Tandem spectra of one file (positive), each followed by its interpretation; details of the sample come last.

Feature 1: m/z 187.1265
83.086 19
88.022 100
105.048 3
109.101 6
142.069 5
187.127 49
Likely 3-cyclohexyl-1,1-dimethylthiourea, CN(C)C(=S)NC1CCCCC1 (C9H18N2S, [M+H]+). It comes off at 7.2 min.
Peak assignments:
- 83.086 C6H11+ (*C1CCCCC1)
- 88.022 C3H6NS+ (C6H13N lost)
- 109.101 C8H13+ (CH6N2S lost)
- 142.069 C7H12NS+ (C2H7N lost)
- 187.127 C9H19N2S+ precursor
Possible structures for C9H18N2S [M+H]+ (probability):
- 3-cyclohexyl-1,1-dimethylthiourea, CN(C)C(=S)NC1CCCCC1: 0.75
- something else: 0.25

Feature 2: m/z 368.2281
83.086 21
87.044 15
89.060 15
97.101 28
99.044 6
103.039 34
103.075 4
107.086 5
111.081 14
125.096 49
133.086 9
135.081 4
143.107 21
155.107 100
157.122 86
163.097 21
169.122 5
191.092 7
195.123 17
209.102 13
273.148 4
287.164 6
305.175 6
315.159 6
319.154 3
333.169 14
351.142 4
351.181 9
C16H34NO8+; most likely C16H30O8 as [M+NH4]+. No structure assigned. It comes off at 7.3 min.
Peak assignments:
- 83.086 C6H11+
- 87.044 C4H7O2+
- 89.060 C4H9O2+
- 97.101 C7H13+
- 99.044 C5H7O2+
- 103.039 C4H7O3+
- 103.075 C5H11O2+
- 107.086 C8H11+
- 111.081 C7H11O+
- 125.096 C8H13O+
- 133.086 C6H13O3+
- 143.107 C8H15O2+
- 155.107 C9H15O2+
- 157.122 C9H17O2+
- 163.097 C7H15O4+
- 169.122 C10H17O2+
- 191.092 C8H15O5+
- 195.123 C8H19O5+
- 209.102 C8H17O6+

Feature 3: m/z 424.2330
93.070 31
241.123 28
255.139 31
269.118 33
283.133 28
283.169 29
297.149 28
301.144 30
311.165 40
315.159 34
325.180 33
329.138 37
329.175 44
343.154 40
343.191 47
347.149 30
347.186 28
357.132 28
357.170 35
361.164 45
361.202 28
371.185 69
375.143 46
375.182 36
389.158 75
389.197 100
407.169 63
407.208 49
C22H34NO7+; most likely C22H30O7 as [M+NH4]+. No structure assigned. It comes off at 7.4 min.
Peak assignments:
- 93.070 C7H9+
- 283.169 C19H23O2+
- 297.149 C19H21O3+
- 311.165 C20H23O3+
- 315.159 C19H23O4+
- 325.180 C21H25O3+ (CH9NO4 lost)
- 329.138 C19H21O5+ (C3H13NO2 lost)
- 329.175 C20H25O4+ (C2H9NO3 lost)
- 343.154 C20H23O5+ (C2H11NO2 lost)
- 343.191 C21H27O4+ (CH7NO3 lost)
- 347.149 C19H23O6+ (C3H11NO lost)
- 347.186 C20H27O5+ (C2H7NO2 lost)
- 357.170 C21H25O5+ (CH9NO2 lost)
- 361.164 C20H25O6+ (C2H9NO lost)
- 361.202 C21H29O5+ (CH5NO2 lost)
- 371.185 C22H27O5+ (2 H2O + NH3 lost)
- 389.197 C22H29O6+ (H2O + NH3 lost)

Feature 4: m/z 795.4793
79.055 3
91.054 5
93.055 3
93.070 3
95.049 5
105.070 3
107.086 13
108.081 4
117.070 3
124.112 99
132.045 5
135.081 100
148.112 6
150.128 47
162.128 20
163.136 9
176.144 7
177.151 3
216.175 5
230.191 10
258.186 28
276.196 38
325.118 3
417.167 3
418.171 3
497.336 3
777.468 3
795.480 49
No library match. Formula: undetermined. Fragments with one fitting formula: 162.128 C11H16N+, 150.128 C10H16N+, 148.112 C10H14N+, 135.081 C9H11O+, 124.112 C8H14N+, 107.086 C8H11+, 91.054 C7H7+. It comes off at 7.4 min.

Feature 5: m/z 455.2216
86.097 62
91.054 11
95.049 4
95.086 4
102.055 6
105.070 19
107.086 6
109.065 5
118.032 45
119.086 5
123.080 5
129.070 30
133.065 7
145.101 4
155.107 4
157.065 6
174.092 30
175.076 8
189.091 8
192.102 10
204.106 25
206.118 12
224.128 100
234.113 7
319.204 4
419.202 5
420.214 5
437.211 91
C22H35N2O6S+; most likely C22H34N2O6S as [M+H]+. No structure assigned. It comes off at 7.5 min.
Peak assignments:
- 86.097 C5H12N+
- 91.054 C7H7+
- 95.049 C6H7O+
- 95.086 C7H11+
- 102.055 C4H8NO2+
- 105.070 C8H9+
- 107.086 C8H11+
- 109.065 C7H9O+
- 118.032 C4H8NOS+
- 119.086 C9H11+
- 123.080 C8H11O+
- 129.070 C10H9+
- 133.065 C9H9O+
- 155.107 C9H15O2+
- 157.065 C11H9O+
- 174.092 C11H12NO+
- 175.076 C11H11O2+
- 189.091 C12H13O2+
- 192.102 C11H14NO2+
- 204.106 C9H18NO2S+
- 206.118 C12H16NO2+
- 224.128 C12H18NO3+
- 234.113 C13H16NO3+
- 437.211 C22H33N2O5S+ (H2O lost)

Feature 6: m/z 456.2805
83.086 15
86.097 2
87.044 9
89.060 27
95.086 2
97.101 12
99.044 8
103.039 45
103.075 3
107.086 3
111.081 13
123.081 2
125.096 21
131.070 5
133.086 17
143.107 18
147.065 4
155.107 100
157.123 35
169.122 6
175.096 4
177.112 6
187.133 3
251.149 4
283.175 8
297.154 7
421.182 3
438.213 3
C20H42NO10+; most likely C20H38O10 as [M+NH4]+. No structure assigned. It comes off at 7.5 min.
Peak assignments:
- 83.086 C6H11+
- 87.044 C4H7O2+
- 89.060 C4H9O2+
- 97.101 C7H13+
- 99.044 C5H7O2+
- 103.039 C4H7O3+
- 111.081 C7H11O+
- 125.096 C8H13O+
- 131.070 C6H11O3+
- 133.086 C6H13O3+
- 143.107 C8H15O2+
- 155.107 C9H15O2+
- 157.123 C9H17O2+
- 169.122 C10H17O2+
- 177.112 C8H17O4+
- 283.175 C12H27O7+
- 297.154 C12H25O8+

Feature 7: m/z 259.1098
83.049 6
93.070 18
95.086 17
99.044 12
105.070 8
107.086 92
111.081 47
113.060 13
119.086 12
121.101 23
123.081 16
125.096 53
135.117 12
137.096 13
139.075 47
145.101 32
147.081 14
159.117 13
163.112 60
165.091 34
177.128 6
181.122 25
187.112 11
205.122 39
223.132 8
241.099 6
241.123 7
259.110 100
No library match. Ranked ion formulas (unconfirmed): C12H20O4P+, score 0.75; C13H20ClO3+, score 0.19. Top candidate: [M+H]+ of C12H19O4P. If C12H20O4P+: main product ions: 241.099 C12H18O3P+, 177.128 C12H17O+, 163.112 C11H15O+, 159.117 C12H15+, 147.081 C10H11O+, 145.101 C11H13+, 137.096 C9H13O+, 135.117 C10H15+, 125.096 C8H13O+, 123.081 C8H11O+, 121.101 C9H13+, 119.086 C9H11+, 111.081 C7H11O+, 107.086 C8H11+, 105.070 C8H9+, 95.086 C7H11+, 93.070 C7H9+, 83.049 C5H7O+. It comes off at 7.5 min.

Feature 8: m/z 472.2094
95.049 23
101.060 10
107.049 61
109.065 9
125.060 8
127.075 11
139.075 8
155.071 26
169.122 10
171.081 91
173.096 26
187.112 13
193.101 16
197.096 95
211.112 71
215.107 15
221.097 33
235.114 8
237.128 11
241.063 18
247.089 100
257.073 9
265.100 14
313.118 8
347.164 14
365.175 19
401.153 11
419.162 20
Ion formula probably C23H35ClNO7+. It comes off at 7.6 min.
Peak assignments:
- 95.049 C6H7O+
- 101.060 C5H9O2+
- 107.049 C7H7O+
- 109.065 C7H9O+
- 125.060 C7H9O2+
- 127.075 C7H11O2+
- 139.075 C8H11O2+
- 155.071 C8H11O3+
- 169.122 C10H17O2+
- 171.081 C12H11O+
- 173.096 C12H13O+
- 187.112 C13H15O+
- 193.101 C15H13+
- 197.096 C14H13O+
- 211.112 C15H15O+
- 215.107 C14H15O2+
- 221.097 C16H13O+
- 237.128 C17H17O+
- 241.063 C12H14ClO3+
- 247.089 C15H16ClO+
- 257.073 C16H14ClO+
- 265.100 C15H18ClO2+
- 347.164 C20H26ClNO2+•
- 365.175 C20H28ClNO3+•
- 401.153 C23H26ClO4+ (H9NO3 lost)
- 419.162 C23H28ClO5+ (2 H2O + NH3 lost)

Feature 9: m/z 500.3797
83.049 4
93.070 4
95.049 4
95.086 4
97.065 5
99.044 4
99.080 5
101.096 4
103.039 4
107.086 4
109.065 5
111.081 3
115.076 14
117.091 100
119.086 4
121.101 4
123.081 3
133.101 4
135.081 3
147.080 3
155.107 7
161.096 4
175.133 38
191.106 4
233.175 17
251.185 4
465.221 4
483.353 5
Likely PPG (8), CC(O)COC(C)COC(C)COC(C)COC(C)COC(C)COC(C)COC(C)CO (C24H50O9, [M+NH4]+). Class: Organooxygen compounds. It comes off at 7.6 min.
Peak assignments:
- 97.065 C6H9O+
- 99.044 C5H7O2+
- 99.080 C6H11O+
- 101.096 C6H13O+
- 109.065 C7H9O+
- 115.076 C6H11O2+
- 117.091 C6H13O2+
- 119.086 C9H11+
- 121.101 C9H13+
- 155.107 C9H15O2+
- 175.133 C9H19O3+
- 233.175 C12H25O4+
- 483.353 C24H51O9+ (NH3 lost)
Possible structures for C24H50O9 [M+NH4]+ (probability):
- PPG (8), CC(O)COC(C)COC(C)COC(C)COC(C)COC(C)COC(C)COC(C)CO: 0.72
- OCCCOCCCOCCCOCCCOCCCOCCCOCCCOCCCO: 0.05
- CC(O)COC(C)COC(C)COC(C)COCC(C)OCC(C)OCC(C)OCC(C)O: 0.04
- something else: 0.19

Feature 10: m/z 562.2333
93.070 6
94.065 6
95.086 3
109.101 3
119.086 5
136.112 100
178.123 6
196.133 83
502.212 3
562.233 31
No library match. Ranked ion formulas (unconfirmed): C21H40NO16+, score 0.18; C34H32N3O5+, score 0.10. Fragments with one fitting formula: 136.112 C9H14N+, 94.065 C6H8N+, 93.070 C7H9+. It comes off at 7.7 min.

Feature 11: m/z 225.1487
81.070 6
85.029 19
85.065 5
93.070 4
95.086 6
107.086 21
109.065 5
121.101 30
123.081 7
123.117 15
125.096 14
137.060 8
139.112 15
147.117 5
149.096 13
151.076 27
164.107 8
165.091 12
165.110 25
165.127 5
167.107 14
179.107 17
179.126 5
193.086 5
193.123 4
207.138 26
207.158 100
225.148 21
C13H21O3+; most likely C13H20O3 as [M+H]+. No structure assigned. It comes off at 7.8 min.
Peak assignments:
- 81.070 C6H9+
- 85.029 C4H5O2+
- 85.065 C5H9O+
- 95.086 C7H11+
- 107.086 C8H11+
- 109.065 C7H9O+
- 121.101 C9H13+
- 123.081 C8H11O+
- 123.117 C9H15+
- 125.096 C8H13O+
- 137.060 C8H9O2+ (C5H12O lost)
- 139.112 C9H15O+ (C4H6O2 lost)
- 147.117 C11H15+ (C2H6O3 lost)
- 149.096 C10H13O+ (C3H8O2 lost)
- 151.076 C9H11O2+ (C4H10O lost)
- 165.091 C10H13O2+ (C3H8O lost)
- 165.127 C11H17O+ (C2H4O2 lost)
- 167.107 C10H15O2+ (C3H6O lost)
- 179.107 C11H15O2+ (C2H6O lost)
- 207.138 C13H19O2+ (H2O lost)
- 225.148 C13H21O3+ precursor

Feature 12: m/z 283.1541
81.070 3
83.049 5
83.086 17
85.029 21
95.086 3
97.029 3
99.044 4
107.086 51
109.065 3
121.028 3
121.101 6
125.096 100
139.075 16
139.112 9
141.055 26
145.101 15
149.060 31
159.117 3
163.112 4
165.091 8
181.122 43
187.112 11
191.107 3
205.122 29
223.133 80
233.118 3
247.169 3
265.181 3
C15H23O5+; most likely C15H22O5 as [M+H]+. No structure assigned. It comes off at 7.9 min.
Peak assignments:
- 83.049 C5H7O+
- 83.086 C6H11+
- 85.029 C4H5O2+
- 107.086 C8H11+
- 121.101 C9H13+
- 125.096 C8H13O+
- 139.075 C8H11O2+
- 139.112 C9H15O+
- 141.055 C7H9O3+
- 145.101 C11H13+
- 149.060 C9H9O2+
- 163.112 C11H15O+
- 165.091 C10H13O2+
- 181.122 C11H17O2+
- 187.112 C13H15O+ (C2H8O4 lost)
- 205.122 C13H17O2+ (C2H6O3 lost)
- 223.133 C13H19O3+ (C2H4O2 lost)

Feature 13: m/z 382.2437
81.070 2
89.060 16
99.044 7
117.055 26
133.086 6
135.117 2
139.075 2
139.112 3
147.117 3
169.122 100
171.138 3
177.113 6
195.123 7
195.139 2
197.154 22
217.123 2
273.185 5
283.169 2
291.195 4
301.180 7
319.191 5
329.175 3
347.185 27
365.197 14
C17H36NO8+; most likely C17H32O8 as [M+NH4]+. No structure assigned. A better scan would help confirm this. It comes off at 7.9 min.
Peak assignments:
- 89.060 C4H9O2+
- 99.044 C5H7O2+
- 117.055 C5H9O3+
- 133.086 C6H13O3+
- 169.122 C10H17O2+
- 177.113 C8H17O4+
- 195.123 C8H19O5+
- 197.154 C12H21O2+

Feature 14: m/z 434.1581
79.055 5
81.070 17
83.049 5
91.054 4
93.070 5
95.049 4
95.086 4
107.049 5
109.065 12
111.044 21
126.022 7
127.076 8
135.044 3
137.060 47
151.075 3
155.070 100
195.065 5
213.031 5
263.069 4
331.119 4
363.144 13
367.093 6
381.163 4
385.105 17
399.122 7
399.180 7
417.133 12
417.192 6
C19H29ClNO8+; most likely C19H25ClO8 as [M+NH4]+. No structure assigned. It comes off at 8.0 min.
Peak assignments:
- 79.055 C6H7+
- 81.070 C6H9+
- 83.049 C5H7O+
- 91.054 C7H7+
- 93.070 C7H9+
- 95.049 C6H7O+
- 107.049 C7H7O+
- 109.065 C7H9O+
- 111.044 C6H7O2+
- 127.076 C7H11O2+
- 137.060 C8H9O2+
- 155.070 C8H11O3+
- 195.065 C10H11O4+
- 213.031 C10H10ClO3+
- 263.069 C11H16ClO5+
- 363.144 C16H26ClNO6+•
- 385.105 C18H22ClO7+ (CH7NO lost)
- 399.122 C19H24ClO7+ (H2O + NH3 lost)
- 417.133 C19H26ClO8+ (NH3 lost)

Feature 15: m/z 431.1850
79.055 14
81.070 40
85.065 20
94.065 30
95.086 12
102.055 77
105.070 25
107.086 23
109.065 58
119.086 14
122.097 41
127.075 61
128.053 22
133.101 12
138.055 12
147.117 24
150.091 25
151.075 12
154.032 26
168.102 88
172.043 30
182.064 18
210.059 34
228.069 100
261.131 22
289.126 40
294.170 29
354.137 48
Ion formula probably C19H31N2O7S+. It comes off at 8.0 min.
Peak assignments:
- 79.055 C6H7+
- 81.070 C6H9+
- 85.065 C5H9O+
- 94.065 C6H8N+
- 95.086 C7H11+
- 102.055 C4H8NO2+
- 105.070 C8H9+
- 107.086 C8H11+
- 109.065 C7H9O+
- 119.086 C9H11+
- 122.097 C8H12N+
- 127.075 C7H11O2+
- 128.053 C6H10NS+
- 133.101 C10H13+
- 138.055 C7H8NO2+
- 147.117 C11H15+
- 150.091 C9H12NO+
- 151.075 C9H11O2+
- 154.032 C7H8NOS+
- 168.102 C9H14NO2+
- 172.043 C7H10NO2S+
- 182.064 C9H12NOS+
- 210.059 C10H12NO2S+
- 228.069 C10H14NO3S+
- 261.131 C16H21OS+
- 289.126 C17H21O2S+
- 294.170 C16H24NO4+
- 354.137 C17H24NO5S+ (C2H7NO2 lost)

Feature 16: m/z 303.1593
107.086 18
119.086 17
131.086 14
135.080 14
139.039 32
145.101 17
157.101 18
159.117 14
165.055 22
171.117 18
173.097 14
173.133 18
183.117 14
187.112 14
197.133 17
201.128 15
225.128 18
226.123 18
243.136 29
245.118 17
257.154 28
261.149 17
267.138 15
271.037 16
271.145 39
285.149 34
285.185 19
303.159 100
Composition C18H23O4+; not identified further. It comes off at 8.0 min.
Peak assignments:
- 107.086 C8H11+
- 119.086 C9H11+
- 131.086 C10H11+
- 135.080 C9H11O+
- 139.039 C7H7O3+
- 145.101 C11H13+
- 157.101 C12H13+
- 159.117 C12H15+
- 165.055 C9H9O3+
- 171.117 C13H15+
- 173.097 C12H13O+
- 173.133 C13H17+
- 183.117 C14H15+
- 187.112 C13H15O+
- 197.133 C15H17+
- 201.128 C14H17O+
- 225.128 C16H17O+ (C2H6O3 lost)
- 245.118 C15H17O3+ (C3H6O lost)
- 257.154 C17H21O2+ (CH2O2 lost)
- 261.149 C16H21O3+ (C2H2O lost)
- 267.138 C18H19O2+ (2 H2O lost)
- 285.149 C18H21O3+ (H2O lost)
- 303.159 C18H23O4+ precursor

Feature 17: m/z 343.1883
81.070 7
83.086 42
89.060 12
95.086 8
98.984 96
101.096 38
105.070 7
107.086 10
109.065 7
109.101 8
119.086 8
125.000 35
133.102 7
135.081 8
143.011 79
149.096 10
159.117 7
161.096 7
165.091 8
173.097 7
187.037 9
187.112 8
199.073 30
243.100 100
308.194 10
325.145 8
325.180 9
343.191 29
Tentatively bis(2-butoxyethyl) 2-hydroxyethyl phosphate, CCCCOCCOP(=O)(OCCO)OCCOCCCC (C14H31O7P, [M+H]+). Class: Organic phosphoric acids and derivatives. It comes off at 8.1 min.
Peak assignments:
- 81.070 C6H9+
- 83.086 C6H11+
- 89.060 C4H9O2+
- 95.086 C7H11+
- 98.984 H4O4P+
- 101.096 C6H13O+
- 105.070 C8H9+
- 107.086 C8H11+
- 109.065 C7H9O+
- 109.101 C8H13+
- 119.086 C9H11+
- 125.000 C2H6O4P+
- 133.102 C10H13+
- 135.081 C9H11O+
- 143.011 C2H8O5P+
- 149.096 C10H13O+
- 159.117 C12H15+
- 161.096 C11H13O+
- 165.091 C10H13O2+
- 173.097 C12H13O+
- 187.037 C4H12O6P+
- 187.112 C13H15O+
- 199.073 C6H16O5P+
- 243.100 C8H20O6P+
- 343.191 C14H32O7P+ precursor
Possible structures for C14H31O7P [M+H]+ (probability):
- bis(2-butoxyethyl) 2-hydroxyethyl phosphate, CCCCOCCOP(=O)(OCCO)OCCOCCCC: 0.59
- CCCCOCCOCCOP(=O)(O)OCCOCCCC (in silico): 0.05
- something else: 0.36

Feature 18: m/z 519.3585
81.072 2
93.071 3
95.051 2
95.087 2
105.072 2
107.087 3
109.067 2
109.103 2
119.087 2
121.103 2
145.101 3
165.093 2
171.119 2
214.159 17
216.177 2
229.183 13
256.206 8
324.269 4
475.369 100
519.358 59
C33H47N2O3+; most likely C33H46N2O3 as [M+H]+. No structure assigned. It comes off at 8.2 min.
Peak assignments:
- 214.159 C15H20N+
- 229.183 C16H23N+•
- 256.206 C18H26N+
- 324.269 C23H34N+
- 475.369 C32H47N2O+ (CO2 lost)
- 519.358 C33H47N2O3+ precursor

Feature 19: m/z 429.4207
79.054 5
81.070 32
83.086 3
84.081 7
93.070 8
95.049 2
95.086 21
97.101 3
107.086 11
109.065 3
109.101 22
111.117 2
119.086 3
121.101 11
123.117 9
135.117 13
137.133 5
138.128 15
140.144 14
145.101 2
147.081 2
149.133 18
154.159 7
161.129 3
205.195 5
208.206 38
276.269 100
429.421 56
[M+H]+ of C29H52N2; a weak lead is CC(C)=CCNCCCCN(CC=C(C)C)CC1C(C)=CCC2C(C)(C)CCCC12C or something close to it. It comes off at 8.2 min.
Peak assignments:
- 79.054 C6H7+
- 81.070 C6H9+
- 84.081 C5H10N+
- 93.070 C7H9+
- 95.086 C7H11+
- 107.086 C8H11+
- 109.101 C8H13+
- 121.101 C9H13+
- 123.117 C9H15+
- 135.117 C10H15+
- 137.133 C10H17+
- 138.128 C9H16N+
- 140.144 C9H18N+
- 149.133 C11H17+
- 154.159 C10H20N+
- 205.195 C15H25+
- 208.206 C14H26N+
- 276.269 C19H34N+
- 429.421 C29H53N2+ precursor
Possible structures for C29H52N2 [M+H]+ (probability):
- CC(C)=CCNCCCCN(CC=C(C)C)CC1C(C)=CCC2C(C)(C)CCCC12C: 0.19
- CC(C)=CCCC(C)=CCCC(C)=CCNCCCCNCC=C(C)CCC=C(C)C (in silico): 0.10
- something else: 0.71

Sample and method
Source given for the study: Ocean Environmental Samples
MS platform: Q Exactive
Study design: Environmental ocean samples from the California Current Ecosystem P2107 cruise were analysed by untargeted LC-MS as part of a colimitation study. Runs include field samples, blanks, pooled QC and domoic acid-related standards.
Method: Q Exactive
Data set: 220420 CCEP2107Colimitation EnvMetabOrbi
Keywords: Ocean
MassIVE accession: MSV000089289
